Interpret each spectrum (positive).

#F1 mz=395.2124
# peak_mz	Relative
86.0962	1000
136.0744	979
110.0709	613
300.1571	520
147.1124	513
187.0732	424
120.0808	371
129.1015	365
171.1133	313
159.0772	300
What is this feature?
By mass alone: 86.0962 C5H12N+. No confident formula. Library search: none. It comes off at 228 s.

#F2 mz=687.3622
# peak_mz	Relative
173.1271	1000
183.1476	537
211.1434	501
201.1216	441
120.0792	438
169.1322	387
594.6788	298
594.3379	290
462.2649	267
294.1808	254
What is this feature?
No confident formula. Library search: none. It comes off at 247 s.

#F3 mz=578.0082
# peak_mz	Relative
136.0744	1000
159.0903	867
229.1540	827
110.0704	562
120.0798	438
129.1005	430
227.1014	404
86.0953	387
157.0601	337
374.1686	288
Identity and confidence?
By mass alone: 86.0953 C5H12N+. No confident formula. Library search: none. It comes off at 247 s.

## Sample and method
Sample origin: Mus musculus
Instrument: impact
Preparation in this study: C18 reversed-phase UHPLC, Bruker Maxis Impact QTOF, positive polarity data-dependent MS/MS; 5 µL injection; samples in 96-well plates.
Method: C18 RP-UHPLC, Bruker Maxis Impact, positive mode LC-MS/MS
